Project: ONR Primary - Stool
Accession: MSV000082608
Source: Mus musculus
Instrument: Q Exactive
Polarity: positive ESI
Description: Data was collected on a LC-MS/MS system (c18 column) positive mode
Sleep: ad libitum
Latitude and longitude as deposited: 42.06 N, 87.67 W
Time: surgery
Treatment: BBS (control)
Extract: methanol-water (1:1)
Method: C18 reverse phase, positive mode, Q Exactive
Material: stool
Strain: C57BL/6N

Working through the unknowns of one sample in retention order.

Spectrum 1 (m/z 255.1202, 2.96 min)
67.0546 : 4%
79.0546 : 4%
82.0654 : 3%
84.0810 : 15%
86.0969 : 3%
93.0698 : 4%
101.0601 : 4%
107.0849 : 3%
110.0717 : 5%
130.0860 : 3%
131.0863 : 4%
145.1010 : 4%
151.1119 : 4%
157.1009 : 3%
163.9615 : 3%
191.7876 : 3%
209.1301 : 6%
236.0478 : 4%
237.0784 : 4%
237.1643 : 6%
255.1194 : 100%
Low-mass fragments fit 157.1009 C12H13+, 145.1010 C11H13+, 130.0860 C6H12NO2+, 107.0849 C8H11+, 101.0601 C5H9O2+, 93.0698 C7H9+, 86.0969 C5H12N+, 84.0810 C5H10N+, 82.0654 C5H8N+, 79.0546 C6H7+, 67.0546 C5H7+. Often a marker: 86.0969 (leucine or isoleucine immonium), 84.0810 (lysine or pipecolate immonium); isomers are possible. No confident formula. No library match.

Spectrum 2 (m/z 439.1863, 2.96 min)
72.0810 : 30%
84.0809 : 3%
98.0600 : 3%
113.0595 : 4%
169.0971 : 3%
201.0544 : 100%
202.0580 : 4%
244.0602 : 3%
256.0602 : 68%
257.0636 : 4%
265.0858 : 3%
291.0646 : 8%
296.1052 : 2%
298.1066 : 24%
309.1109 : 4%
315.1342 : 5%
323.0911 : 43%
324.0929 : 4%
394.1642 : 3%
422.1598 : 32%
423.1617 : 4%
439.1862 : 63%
C24H27N2O6+; most likely C24H26N2O6 as [M+H]+. No structure assigned.
Assigned peaks: 72.0810 C4H10N+ | 201.0544 C12H9O3+ | 256.0602 C14H10NO4+ loss of C10H17NO2 | 291.0646 C18H11O4+ loss of C6H16N2O2 | 298.1066 C17H16NO4+ loss of C7H11NO2 | 315.1342 C17H19N2O4+ loss of C7H8O2 | 323.0911 C19H15O5+ loss of C5H12N2O | 422.1598 C24H24NO6+ loss of NH3 | 439.1862 C24H27N2O6+ (precursor)

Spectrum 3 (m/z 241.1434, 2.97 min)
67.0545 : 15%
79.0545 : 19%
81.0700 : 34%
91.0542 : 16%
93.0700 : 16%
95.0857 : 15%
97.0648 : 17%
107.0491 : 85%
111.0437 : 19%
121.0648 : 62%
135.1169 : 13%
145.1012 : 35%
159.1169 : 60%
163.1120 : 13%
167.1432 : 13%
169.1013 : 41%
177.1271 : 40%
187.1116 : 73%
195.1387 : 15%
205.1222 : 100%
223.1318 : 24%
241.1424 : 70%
Losses from the precursor: H2O to 223.1318, 2 H2O to 205.1222, 3 H2O to 187.1116, CH2O2 + H2O to 177.1271. Low-mass fragments fit 167.1432 C11H19O+, 163.1120 C11H15O+, 135.1169 C10H15+, 121.0648 C8H9O+, 111.0437 C6H7O2+, 107.0491 C7H7O+, 97.0648 C6H9O+, 95.0857 C7H11+, 93.0700 C7H9+, 91.0542 C7H7+, 81.0700 C6H9+, 79.0545 C6H7+, 67.0545 C5H7+. Often a marker: 91.0542 (benzyl or tropylium); isomers are possible. No confident formula. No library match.

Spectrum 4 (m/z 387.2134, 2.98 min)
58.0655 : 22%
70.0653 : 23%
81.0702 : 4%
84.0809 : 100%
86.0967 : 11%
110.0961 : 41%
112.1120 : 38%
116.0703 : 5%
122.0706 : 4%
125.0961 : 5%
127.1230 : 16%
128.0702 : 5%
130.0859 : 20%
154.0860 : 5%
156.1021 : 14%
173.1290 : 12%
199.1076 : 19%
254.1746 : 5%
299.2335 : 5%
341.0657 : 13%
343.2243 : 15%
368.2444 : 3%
Losses from the precursor: CO2 to 343.2243. Low-mass fragments fit 156.1021 C8H14NO2+, 130.0859 C6H12NO2+, 128.0702 C6H10NO2+, 127.1230 C7H15N2+, 116.0703 C5H10NO2+, 112.1120 C7H14N+, 110.0961 C7H12N+, 86.0967 C5H12N+, 84.0809 C5H10N+, 70.0653 C4H8N+, 58.0655 C3H8N+. Often a marker: 84.0809 (lysine or pipecolate immonium), 70.0653 (proline immonium); isomers are possible. Formula candidates: C19H27N6O3+ (score 0.23, explains 88%). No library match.

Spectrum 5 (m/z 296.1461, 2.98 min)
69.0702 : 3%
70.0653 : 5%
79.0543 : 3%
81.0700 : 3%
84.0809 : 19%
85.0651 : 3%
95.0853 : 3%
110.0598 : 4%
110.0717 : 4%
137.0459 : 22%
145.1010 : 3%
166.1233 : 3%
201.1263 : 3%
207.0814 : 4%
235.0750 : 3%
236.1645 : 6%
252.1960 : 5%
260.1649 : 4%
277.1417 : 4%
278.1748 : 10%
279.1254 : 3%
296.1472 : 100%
Tentative composition C19H22NS+. This scan alone may not settle the call.

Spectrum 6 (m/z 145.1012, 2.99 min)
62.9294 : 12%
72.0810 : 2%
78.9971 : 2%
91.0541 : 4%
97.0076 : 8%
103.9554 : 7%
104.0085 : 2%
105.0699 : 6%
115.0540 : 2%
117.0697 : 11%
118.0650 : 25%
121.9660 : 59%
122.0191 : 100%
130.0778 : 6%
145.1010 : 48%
Composition C11H13+; not identified further. This scan alone may not settle the call. Much of the strong signal is not assigned to this ion.

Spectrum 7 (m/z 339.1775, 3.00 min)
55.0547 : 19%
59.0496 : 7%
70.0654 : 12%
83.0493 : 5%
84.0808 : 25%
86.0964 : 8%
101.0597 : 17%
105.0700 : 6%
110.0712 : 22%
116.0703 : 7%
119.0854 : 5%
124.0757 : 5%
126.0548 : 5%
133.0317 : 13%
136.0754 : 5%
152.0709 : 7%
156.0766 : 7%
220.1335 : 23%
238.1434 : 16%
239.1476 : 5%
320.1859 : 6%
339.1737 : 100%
Low-mass fragments fit 156.0766 C6H10N3O2+, 152.0709 C8H10NO2+, 136.0754 C8H10NO+, 126.0548 C6H8NO2+, 124.0757 C7H10NO+, 119.0854 C9H11+, 116.0703 C5H10NO2+, 110.0712 C5H8N3+, 105.0700 C8H9+, 101.0597 C5H9O2+, 86.0964 C5H12N+, 84.0808 C5H10N+, 83.0493 C5H7O+, 70.0654 C4H8N+, 59.0496 C3H7O+, 55.0547 C4H7+. Often a marker: 136.0754 (tyrosine immonium), 110.0712 (histidine immonium), 86.0964 (leucine or isoleucine immonium); isomers are possible. Formula candidates: C14H23N6O4+ (score 0.15, explains 90%). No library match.

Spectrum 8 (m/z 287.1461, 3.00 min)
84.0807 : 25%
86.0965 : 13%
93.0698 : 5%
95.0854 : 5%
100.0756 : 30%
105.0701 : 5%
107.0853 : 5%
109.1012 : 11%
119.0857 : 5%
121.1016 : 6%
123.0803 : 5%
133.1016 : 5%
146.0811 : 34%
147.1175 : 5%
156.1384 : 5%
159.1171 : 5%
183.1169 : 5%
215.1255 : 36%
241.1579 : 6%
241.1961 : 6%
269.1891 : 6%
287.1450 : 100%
Low-mass fragments fit 159.1171 C12H15+, 156.1384 C9H18NO+, 133.1016 C10H13+, 123.0803 C8H11O+, 121.1016 C9H13+, 119.0857 C9H11+, 109.1012 C8H13+, 107.0853 C8H11+, 105.0701 C8H9+, 100.0756 C5H10NO+, 95.0854 C7H11+, 93.0698 C7H9+, 86.0965 C5H12N+, 84.0807 C5H10N+. Often a marker: 86.0965 (leucine or isoleucine immonium), 84.0807 (lysine or pipecolate immonium); isomers are possible. No confident formula. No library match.

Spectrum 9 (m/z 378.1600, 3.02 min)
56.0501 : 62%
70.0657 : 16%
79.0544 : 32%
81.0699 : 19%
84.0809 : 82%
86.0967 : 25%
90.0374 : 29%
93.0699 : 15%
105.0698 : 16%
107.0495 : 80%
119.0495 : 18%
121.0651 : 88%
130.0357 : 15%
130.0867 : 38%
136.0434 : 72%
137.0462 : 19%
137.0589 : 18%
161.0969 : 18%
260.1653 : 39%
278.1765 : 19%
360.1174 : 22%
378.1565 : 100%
Low-mass fragments fit 130.0867 C6H12NO2+, 121.0651 C8H9O+, 107.0495 C7H7O+, 105.0698 C8H9+, 93.0699 C7H9+, 86.0967 C5H12N+, 84.0809 C5H10N+, 81.0699 C6H9+, 79.0544 C6H7+, 70.0657 C4H8N+, 56.0501 C3H6N+. Often a marker: 86.0967 (leucine or isoleucine immonium), 84.0809 (lysine or pipecolate immonium), 70.0657 (proline immonium); isomers are possible. No confident formula. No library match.

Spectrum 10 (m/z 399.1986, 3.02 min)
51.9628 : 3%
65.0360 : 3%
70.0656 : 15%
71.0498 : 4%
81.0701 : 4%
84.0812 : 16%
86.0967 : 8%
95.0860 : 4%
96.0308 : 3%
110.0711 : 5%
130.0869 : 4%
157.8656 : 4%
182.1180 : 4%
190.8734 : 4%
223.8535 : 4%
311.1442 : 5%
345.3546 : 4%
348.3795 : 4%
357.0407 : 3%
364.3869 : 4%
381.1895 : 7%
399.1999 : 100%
Losses from the precursor: H2O to 381.1895. Low-mass fragments fit 110.0711 C5H8N3+, 95.0860 C7H11+, 86.0967 C5H12N+, 84.0812 C5H10N+, 81.0701 C6H9+, 70.0656 C4H8N+. Often a marker: 110.0711 (histidine immonium), 86.0967 (leucine or isoleucine immonium), 84.0812 (lysine or pipecolate immonium); isomers are possible. Formula candidates: C16H27N6O6+ (score 0.09, explains 46%). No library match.

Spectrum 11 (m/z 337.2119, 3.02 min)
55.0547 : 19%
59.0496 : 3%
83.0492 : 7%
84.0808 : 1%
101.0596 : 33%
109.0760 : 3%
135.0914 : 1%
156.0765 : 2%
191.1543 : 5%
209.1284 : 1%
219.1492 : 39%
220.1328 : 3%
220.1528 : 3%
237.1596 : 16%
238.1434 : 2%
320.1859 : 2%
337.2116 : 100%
Tentative composition C18H29N2O4+. This scan alone may not settle the call.
Assigned peaks: 55.0547 C4H7+ | 59.0496 C3H7O+ | 83.0492 C5H7O+ | 101.0596 C5H9O2+ | 109.0760 C6H9N2+ | 191.1543 C12H19N2+ loss of C6H10O4 | 219.1492 C13H19N2O+ loss of C5H10O3 | 220.1328 C13H18NO2+ loss of C5H11NO2 | 237.1596 C13H21N2O2+ loss of C5H8O2 | 238.1434 C13H20NO3+ loss of C5H9NO | 320.1859 C18H26NO4+ loss of NH3 | 337.2116 C18H29N2O4+ (precursor)

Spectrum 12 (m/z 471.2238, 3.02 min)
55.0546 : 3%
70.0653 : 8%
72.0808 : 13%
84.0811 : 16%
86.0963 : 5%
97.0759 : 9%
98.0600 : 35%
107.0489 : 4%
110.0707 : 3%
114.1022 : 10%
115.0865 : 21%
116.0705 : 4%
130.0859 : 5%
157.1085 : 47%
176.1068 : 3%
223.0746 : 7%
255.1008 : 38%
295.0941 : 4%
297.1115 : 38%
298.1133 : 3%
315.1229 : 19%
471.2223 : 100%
Low-mass fragments fit 157.1085 C6H13N4O+, 130.0859 C6H12NO2+, 116.0705 C5H10NO2+, 115.0865 C5H11N2O+, 114.1022 C5H12N3+, 110.0707 C5H8N3+, 107.0489 C7H7O+, 98.0600 C5H8NO+, 97.0759 C5H9N2+, 86.0963 C5H12N+, 84.0811 C5H10N+, 72.0808 C4H10N+, 70.0653 C4H8N+, 55.0546 C4H7+. Often a marker: 84.0811 (lysine or pipecolate immonium), 70.0653 (proline immonium); isomers are possible. No confident formula. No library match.

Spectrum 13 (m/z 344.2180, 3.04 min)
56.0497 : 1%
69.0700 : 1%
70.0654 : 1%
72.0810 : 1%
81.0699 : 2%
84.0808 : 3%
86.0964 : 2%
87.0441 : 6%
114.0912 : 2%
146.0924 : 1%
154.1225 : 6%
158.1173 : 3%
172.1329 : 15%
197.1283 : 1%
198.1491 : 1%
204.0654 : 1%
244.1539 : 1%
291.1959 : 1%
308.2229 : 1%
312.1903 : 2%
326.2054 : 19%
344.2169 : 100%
Low-mass fragments fit 172.1329 C9H18NO2+, 158.1173 C8H16NO2+, 154.1225 C9H16NO+, 146.0924 C5H12N3O2+, 114.0912 C6H12NO+, 87.0441 C4H7O2+, 86.0964 C5H12N+, 84.0808 C5H10N+, 81.0699 C6H9+, 72.0810 C4H10N+, 70.0654 C4H8N+, 56.0497 C3H6N+. Often a marker: 84.0808 (lysine or pipecolate immonium); isomers are possible. No confident formula. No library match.

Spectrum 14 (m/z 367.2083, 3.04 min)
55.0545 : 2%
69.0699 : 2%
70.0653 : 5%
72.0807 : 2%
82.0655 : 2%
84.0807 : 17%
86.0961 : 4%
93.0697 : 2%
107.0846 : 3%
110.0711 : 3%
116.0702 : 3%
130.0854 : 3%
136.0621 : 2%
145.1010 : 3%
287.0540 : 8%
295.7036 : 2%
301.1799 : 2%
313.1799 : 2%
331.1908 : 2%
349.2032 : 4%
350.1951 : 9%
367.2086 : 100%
Low-mass fragments fit 145.1010 C11H13+, 116.0702 C5H10NO2+, 110.0711 C5H8N3+, 93.0697 C7H9+, 86.0961 C5H12N+, 84.0807 C5H10N+, 82.0655 C5H8N+, 72.0807 C4H10N+, 70.0653 C4H8N+, 69.0699 C5H9+, 55.0545 C4H7+. Often a marker: 110.0711 (histidine immonium), 86.0961 (leucine or isoleucine immonium), 84.0807 (lysine or pipecolate immonium); isomers are possible. No confident formula. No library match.

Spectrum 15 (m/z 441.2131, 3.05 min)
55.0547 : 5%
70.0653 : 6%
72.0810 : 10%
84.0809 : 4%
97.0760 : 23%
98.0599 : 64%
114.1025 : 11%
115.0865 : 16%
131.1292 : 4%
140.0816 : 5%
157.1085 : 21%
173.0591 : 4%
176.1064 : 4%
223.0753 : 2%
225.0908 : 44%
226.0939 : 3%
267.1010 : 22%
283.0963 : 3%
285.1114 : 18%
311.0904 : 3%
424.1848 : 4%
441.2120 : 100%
C23H29N4O5+; most likely C23H28N4O5 as [M+H]+. No structure assigned.
Assigned peaks: 55.0547 C4H7+ | 70.0653 C4H8N+ | 72.0810 C4H10N+ | 84.0809 C5H10N+ | 97.0760 C5H9N2+ | 98.0599 C5H8NO+ | 114.1025 C5H12N3+ | 115.0865 C5H11N2O+ | 131.1292 C5H15N4+ | 140.0816 C6H10N3O+ | 157.1085 C6H13N4O+ | 173.0591 C11H9O2+ | 176.1064 C11H14NO+ | 225.0908 C15H13O2+ | 267.1010 C17H15O3+ loss of C6H14N4O2 | 283.0963 C17H15O4+ loss of C6H14N4O | 285.1114 C17H17O4+ loss of C6H12N4O | 311.0904 C18H15O5+ loss of C5H14N4 | 424.1848 C23H26N3O5+ loss of NH3 | 441.2120 C23H29N4O5+ (precursor)
Candidates for C23H28N4O5 [M+H]+, with the chance of each: 13% N=C(N)NCCCCNC(=O)C1c2cc(CCC(=O)O)ccc2OC1c1ccc(O)cc1 (in silico) | 3% N=C(N)NCCCCNC(=O)C1C(c2ccc(O)cc2)C(C(=O)O)C1c1ccc(O)cc1 (in silico) | 84% none of these

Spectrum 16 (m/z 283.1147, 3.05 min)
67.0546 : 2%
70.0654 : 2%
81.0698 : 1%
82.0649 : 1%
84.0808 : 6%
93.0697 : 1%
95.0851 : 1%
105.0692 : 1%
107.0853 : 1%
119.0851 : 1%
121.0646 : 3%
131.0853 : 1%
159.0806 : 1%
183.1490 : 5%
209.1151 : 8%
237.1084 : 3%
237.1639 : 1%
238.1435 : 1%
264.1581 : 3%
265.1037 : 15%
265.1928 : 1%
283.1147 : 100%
Losses from the precursor: H2O to 265.1037, CH2O2 to 237.1084, C2H2O3 to 209.1151. Low-mass fragments fit 131.0853 C10H11+, 121.0646 C8H9O+, 119.0851 C9H11+, 107.0853 C8H11+, 105.0692 C8H9+, 95.0851 C7H11+, 93.0697 C7H9+, 84.0808 C5H10N+, 82.0649 C5H8N+, 81.0698 C6H9+, 70.0654 C4H8N+, 67.0546 C5H7+. Often a marker: 84.0808 (lysine or pipecolate immonium); isomers are possible. No confident formula. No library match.

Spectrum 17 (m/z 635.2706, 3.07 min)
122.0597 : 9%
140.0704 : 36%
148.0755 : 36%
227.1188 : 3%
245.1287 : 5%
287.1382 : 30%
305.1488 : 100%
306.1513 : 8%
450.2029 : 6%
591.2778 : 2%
Tentative composition C31H41N2O12+. The selected precursor is its M+2 isotope peak.

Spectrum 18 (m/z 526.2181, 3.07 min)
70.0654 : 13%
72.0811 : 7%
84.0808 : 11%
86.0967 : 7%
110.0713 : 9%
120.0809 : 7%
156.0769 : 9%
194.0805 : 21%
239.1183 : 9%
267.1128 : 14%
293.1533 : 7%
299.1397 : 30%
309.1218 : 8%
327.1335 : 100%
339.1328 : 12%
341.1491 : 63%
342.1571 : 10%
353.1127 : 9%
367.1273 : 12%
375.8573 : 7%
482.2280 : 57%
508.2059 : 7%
Losses from the precursor: CO2 to 482.2280. Low-mass fragments fit 156.0769 C6H10N3O2+, 120.0809 C8H10N+, 110.0713 C5H8N3+, 86.0967 C5H12N+, 84.0808 C5H10N+, 72.0811 C4H10N+, 70.0654 C4H8N+. Formula candidates: C27H32N3O8+ (score 0.49, explains 93%). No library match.

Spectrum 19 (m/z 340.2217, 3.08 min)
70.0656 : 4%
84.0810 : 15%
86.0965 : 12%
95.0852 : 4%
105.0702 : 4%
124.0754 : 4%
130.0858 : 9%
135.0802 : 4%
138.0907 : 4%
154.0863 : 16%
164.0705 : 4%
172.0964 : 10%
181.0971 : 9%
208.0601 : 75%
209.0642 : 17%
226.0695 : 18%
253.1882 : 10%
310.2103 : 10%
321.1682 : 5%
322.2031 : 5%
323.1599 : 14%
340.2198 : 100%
Losses from the precursor: CH2O to 310.2103. Low-mass fragments fit 172.0964 C8H14NO3+, 154.0863 C8H12NO2+, 135.0802 C9H11O+, 130.0858 C6H12NO2+, 86.0965 C5H12N+, 84.0810 C5H10N+. Often a marker: 86.0965 (leucine or isoleucine immonium), 84.0810 (lysine or pipecolate immonium); isomers are possible. No confident formula. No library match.

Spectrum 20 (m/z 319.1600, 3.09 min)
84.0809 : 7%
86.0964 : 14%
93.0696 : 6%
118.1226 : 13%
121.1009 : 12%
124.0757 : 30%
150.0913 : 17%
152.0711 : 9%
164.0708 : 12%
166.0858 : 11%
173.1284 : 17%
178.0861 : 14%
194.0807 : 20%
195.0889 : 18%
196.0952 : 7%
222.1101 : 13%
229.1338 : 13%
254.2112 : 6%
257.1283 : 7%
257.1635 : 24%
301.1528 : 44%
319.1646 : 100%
Low-mass fragments fit 173.1284 C8H17N2O2+, 152.0711 C8H10NO2+, 150.0913 C9H12NO+, 124.0757 C7H10NO+, 118.1226 C6H16NO+, 93.0696 C7H9+, 86.0964 C5H12N+, 84.0809 C5H10N+. Often a marker: 86.0964 (leucine or isoleucine immonium); isomers are possible. No confident formula. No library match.

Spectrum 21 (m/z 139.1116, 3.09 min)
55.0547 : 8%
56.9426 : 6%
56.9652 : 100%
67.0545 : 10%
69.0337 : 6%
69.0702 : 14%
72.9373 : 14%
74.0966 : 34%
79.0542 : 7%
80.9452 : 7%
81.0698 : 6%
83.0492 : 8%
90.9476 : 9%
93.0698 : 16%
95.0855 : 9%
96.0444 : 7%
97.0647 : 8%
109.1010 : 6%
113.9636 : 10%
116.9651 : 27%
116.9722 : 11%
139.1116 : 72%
Composition C9H15O+; not identified further. Much of the strong signal is not assigned to this ion.

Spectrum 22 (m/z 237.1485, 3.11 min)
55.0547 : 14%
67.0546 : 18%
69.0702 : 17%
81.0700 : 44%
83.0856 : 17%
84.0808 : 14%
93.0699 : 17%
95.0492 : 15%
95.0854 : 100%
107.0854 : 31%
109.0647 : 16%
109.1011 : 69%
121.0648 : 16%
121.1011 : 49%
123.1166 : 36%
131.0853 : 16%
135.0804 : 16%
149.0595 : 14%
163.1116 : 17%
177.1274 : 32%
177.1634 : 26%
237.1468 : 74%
Losses from the precursor: C2H4O2 to 177.1274. Low-mass fragments fit 163.1116 C11H15O+, 135.0804 C9H11O+, 131.0853 C10H11+, 123.1166 C9H15+, 121.1011 C9H13+, 121.0648 C8H9O+, 109.1011 C8H13+, 109.0647 C7H9O+, 107.0854 C8H11+, 95.0854 C7H11+, 95.0492 C6H7O+, 93.0699 C7H9+, 84.0808 C5H10N+, 83.0856 C6H11+, 81.0700 C6H9+, 69.0702 C5H9+, 67.0546 C5H7+, 55.0547 C4H7+. No confident formula. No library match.
